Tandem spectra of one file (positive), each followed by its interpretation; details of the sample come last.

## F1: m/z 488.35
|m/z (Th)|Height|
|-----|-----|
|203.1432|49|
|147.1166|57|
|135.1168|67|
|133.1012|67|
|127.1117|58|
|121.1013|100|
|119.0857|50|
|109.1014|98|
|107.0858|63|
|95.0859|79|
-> Low-mass fragments fit 119.0857 C9H11+, 109.1014 C8H13+, 107.0858 C8H11+, 95.0859 C7H11+. No formula scored well. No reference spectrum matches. It comes off at 4.5 min.

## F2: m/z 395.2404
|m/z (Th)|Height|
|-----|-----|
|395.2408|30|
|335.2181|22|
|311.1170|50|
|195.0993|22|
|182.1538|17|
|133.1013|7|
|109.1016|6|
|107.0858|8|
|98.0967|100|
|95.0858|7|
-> Low-mass fragments fit 109.1016 C8H13+, 107.0858 C8H11+, 98.0967 C6H12N+, 95.0858 C7H11+. No formula scored well. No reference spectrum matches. It comes off at 4.5 min.

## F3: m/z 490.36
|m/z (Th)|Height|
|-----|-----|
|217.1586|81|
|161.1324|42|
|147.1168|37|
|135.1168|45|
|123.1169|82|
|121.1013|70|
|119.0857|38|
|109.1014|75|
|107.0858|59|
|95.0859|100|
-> Ion formula C30H49O5+; adduct and structure open. The selected precursor is its M+1 isotope peak. (p = 0.93). It comes off at 4.5 min.

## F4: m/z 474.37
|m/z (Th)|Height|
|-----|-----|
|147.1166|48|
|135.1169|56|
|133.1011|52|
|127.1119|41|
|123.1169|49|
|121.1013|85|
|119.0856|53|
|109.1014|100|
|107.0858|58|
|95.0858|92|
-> Low-mass fragments fit 127.1119 C8H15O+, 119.0856 C9H11+, 109.1014 C8H13+, 107.0858 C8H11+, 95.0858 C7H11+. No formula scored well. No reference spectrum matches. It comes off at 4.5 min.

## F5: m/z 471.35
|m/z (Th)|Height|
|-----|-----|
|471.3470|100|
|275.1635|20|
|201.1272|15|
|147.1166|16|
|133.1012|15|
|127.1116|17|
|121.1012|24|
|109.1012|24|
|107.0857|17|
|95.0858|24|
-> Low-mass fragments fit 109.1012 C8H13+, 107.0857 C8H11+, 95.0858 C7H11+. No formula scored well. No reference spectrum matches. It comes off at 4.5 min.

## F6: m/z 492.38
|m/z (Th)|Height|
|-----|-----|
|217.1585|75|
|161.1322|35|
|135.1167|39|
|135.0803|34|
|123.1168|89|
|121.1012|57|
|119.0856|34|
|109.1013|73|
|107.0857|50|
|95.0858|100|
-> Low-mass fragments fit 119.0856 C9H11+, 109.1013 C8H13+, 107.0857 C8H11+, 95.0858 C7H11+. No formula scored well. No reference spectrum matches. It comes off at 4.5 min.

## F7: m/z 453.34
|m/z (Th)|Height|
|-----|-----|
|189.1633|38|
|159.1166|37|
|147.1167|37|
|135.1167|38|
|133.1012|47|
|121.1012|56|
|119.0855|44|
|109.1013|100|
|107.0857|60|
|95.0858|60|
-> Low-mass fragments fit 119.0855 C9H11+, 109.1013 C8H13+, 107.0857 C8H11+, 95.0858 C7H11+. No formula scored well. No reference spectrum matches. It comes off at 4.6 min.

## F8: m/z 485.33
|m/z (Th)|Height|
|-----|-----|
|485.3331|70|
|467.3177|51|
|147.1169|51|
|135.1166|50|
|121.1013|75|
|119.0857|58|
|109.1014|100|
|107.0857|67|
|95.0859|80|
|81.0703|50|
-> Low-mass fragments fit 119.0857 C9H11+, 109.1014 C8H13+, 107.0857 C8H11+, 95.0859 C7H11+, 81.0703 C6H9+. No formula scored well. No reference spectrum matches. It comes off at 4.6 min.

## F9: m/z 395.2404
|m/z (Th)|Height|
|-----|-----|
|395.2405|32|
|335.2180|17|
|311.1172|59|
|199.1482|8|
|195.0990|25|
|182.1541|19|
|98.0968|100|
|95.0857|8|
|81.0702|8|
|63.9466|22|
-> Low-mass fragments fit 98.0968 C6H12N+, 95.0857 C7H11+, 81.0702 C6H9+. No formula scored well. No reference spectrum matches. It comes off at 4.6 min.

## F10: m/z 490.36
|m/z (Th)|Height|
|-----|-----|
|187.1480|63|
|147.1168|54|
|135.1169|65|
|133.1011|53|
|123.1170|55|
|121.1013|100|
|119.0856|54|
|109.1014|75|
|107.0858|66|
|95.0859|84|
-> Ion formula C30H49O5+; adduct and structure open. The selected precursor is its M+1 isotope peak. (p = 0.93). It comes off at 4.6 min.

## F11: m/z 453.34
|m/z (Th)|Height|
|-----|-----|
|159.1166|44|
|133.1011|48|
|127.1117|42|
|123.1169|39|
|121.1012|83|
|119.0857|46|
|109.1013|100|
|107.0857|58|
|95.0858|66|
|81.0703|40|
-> Low-mass fragments fit 119.0857 C9H11+, 109.1013 C8H13+, 107.0857 C8H11+, 95.0858 C7H11+, 81.0703 C6H9+. No formula scored well. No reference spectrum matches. It comes off at 4.6 min.

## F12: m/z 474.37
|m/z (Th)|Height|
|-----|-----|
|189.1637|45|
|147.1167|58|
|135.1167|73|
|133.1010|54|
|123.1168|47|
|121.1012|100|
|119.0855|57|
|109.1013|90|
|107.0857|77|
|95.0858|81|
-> Low-mass fragments fit 119.0855 C9H11+, 109.1013 C8H13+, 107.0857 C8H11+, 95.0858 C7H11+. No formula scored well. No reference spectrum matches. It comes off at 4.6 min.

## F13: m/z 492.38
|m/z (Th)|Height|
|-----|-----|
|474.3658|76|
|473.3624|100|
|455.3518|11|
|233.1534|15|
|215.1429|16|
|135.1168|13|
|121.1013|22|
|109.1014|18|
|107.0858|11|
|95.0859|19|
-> Low-mass fragments fit 109.1014 C8H13+, 107.0858 C8H11+, 95.0859 C7H11+. No formula scored well. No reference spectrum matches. It comes off at 4.6 min.

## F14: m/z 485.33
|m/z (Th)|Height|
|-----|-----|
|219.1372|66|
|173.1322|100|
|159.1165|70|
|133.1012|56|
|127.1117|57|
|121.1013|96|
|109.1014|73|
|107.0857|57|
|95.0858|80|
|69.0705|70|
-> Low-mass fragments fit 109.1014 C8H13+, 107.0857 C8H11+, 95.0858 C7H11+, 69.0705 C5H9+. No formula scored well. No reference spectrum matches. It comes off at 4.6 min.

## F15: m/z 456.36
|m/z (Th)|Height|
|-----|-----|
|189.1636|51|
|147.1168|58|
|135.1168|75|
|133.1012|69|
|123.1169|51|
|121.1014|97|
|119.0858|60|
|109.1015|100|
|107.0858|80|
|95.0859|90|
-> Low-mass fragments fit 119.0858 C9H11+, 109.1015 C8H13+, 107.0858 C8H11+, 95.0859 C7H11+. No formula scored well. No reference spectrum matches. It comes off at 4.6 min.

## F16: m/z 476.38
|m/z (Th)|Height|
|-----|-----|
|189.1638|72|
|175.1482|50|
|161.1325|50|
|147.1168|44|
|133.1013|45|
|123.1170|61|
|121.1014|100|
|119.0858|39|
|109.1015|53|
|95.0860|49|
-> Ion formula C30H51O4+; adduct and structure open. The selected precursor is its M+1 isotope peak. (p = 0.96). It comes off at 4.7 min.

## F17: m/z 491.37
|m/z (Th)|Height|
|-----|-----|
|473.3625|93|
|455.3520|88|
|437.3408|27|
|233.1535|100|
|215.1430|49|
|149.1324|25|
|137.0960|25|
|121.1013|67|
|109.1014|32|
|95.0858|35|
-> Low-mass fragments fit 109.1014 C8H13+, 95.0858 C7H11+. No formula scored well. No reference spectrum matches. It comes off at 4.7 min.

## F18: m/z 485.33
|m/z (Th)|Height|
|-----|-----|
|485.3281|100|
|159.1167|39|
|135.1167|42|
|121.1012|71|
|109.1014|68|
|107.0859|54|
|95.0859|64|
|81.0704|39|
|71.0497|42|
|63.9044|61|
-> Low-mass fragments fit 109.1014 C8H13+, 107.0859 C8H11+, 95.0859 C7H11+, 81.0704 C6H9+, 71.0497 C4H7O+. No formula scored well. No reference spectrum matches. It comes off at 4.7 min.

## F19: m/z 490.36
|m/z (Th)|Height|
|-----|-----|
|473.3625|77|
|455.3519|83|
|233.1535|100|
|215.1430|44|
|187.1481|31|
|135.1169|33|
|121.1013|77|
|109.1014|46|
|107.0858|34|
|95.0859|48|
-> Best ion formula, uncertain: C30H49O5+. The selected precursor is its M+1 isotope peak. (p = 0.86). It comes off at 4.7 min.

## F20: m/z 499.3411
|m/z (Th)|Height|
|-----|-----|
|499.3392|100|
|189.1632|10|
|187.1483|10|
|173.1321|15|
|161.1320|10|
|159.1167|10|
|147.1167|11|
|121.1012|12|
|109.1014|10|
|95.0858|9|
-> Low-mass fragments fit 109.1014 C8H13+, 95.0858 C7H11+. No formula scored well. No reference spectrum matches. It comes off at 4.7 min.

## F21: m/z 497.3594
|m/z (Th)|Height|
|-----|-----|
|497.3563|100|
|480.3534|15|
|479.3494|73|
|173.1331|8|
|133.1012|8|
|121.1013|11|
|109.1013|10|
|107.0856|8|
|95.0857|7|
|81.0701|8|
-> Low-mass fragments fit 109.1013 C8H13+, 107.0856 C8H11+, 95.0857 C7H11+, 81.0701 C6H9+. No formula scored well. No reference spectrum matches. It comes off at 4.7 min.

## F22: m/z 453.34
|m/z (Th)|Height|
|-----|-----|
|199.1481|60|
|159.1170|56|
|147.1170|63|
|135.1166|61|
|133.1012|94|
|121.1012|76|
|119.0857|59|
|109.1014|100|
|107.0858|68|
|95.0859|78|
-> Low-mass fragments fit 119.0857 C9H11+, 109.1014 C8H13+, 107.0858 C8H11+, 95.0859 C7H11+. No formula scored well. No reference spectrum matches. It comes off at 4.7 min.

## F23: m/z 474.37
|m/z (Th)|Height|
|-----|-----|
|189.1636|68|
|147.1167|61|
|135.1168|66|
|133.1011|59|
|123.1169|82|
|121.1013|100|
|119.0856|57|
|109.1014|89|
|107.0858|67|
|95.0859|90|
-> Low-mass fragments fit 119.0856 C9H11+, 109.1014 C8H13+, 107.0858 C8H11+, 95.0859 C7H11+. No formula scored well. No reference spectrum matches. It comes off at 4.7 min.

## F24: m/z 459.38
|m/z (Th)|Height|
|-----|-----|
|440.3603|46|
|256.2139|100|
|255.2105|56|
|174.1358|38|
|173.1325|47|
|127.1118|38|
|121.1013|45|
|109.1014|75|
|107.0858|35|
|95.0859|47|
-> Low-mass fragments fit 109.1014 C8H13+, 107.0858 C8H11+, 95.0859 C7H11+. No formula scored well. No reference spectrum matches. It comes off at 4.7 min.

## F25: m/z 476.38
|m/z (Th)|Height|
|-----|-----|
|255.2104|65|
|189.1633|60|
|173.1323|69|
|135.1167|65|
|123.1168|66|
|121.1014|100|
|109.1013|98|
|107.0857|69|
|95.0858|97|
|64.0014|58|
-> Ion formula C30H51O4+; adduct and structure open. The selected precursor is its M+1 isotope peak. (p = 0.91). It comes off at 4.7 min.

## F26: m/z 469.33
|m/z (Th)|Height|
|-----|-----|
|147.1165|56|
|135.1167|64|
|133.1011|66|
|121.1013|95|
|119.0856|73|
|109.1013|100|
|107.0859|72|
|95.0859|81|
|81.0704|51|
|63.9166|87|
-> Low-mass fragments fit 119.0856 C9H11+, 109.1013 C8H13+, 107.0859 C8H11+, 95.0859 C7H11+, 81.0704 C6H9+. No formula scored well. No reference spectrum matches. It comes off at 4.8 min.

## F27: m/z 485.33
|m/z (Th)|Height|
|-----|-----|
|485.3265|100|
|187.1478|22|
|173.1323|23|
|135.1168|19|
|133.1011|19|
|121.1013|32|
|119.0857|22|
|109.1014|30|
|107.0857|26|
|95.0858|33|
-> Low-mass fragments fit 119.0857 C9H11+, 109.1014 C8H13+, 107.0857 C8H11+, 95.0858 C7H11+. No formula scored well. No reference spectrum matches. It comes off at 4.8 min.

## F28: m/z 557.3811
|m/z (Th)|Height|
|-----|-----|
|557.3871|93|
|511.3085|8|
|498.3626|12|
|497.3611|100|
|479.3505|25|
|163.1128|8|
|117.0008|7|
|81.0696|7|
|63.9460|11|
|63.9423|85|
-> Low-mass fragments fit 163.1128 C11H15O+, 81.0696 C6H9+. No formula scored well. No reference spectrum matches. It comes off at 4.8 min.

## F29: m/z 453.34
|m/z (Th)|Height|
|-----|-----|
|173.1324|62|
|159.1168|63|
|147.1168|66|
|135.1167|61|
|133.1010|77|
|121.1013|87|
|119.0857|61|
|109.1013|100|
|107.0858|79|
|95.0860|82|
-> Low-mass fragments fit 119.0857 C9H11+, 109.1013 C8H13+, 107.0858 C8H11+, 95.0860 C7H11+. No formula scored well. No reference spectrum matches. It comes off at 4.8 min.

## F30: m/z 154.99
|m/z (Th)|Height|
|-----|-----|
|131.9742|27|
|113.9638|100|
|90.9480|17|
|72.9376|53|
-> Reads as inorganic or metal-containing ion. (p = 0.80). It comes off at 4.8 min.

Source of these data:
Sample origin: Euphorbiaceae
Acquired on: Q-Exactive Plus
Preparation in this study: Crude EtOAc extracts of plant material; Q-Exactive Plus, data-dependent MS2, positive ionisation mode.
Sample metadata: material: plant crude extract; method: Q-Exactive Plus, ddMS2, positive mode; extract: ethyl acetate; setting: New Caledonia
Project: New Caledonian Euphorbiaceae part1
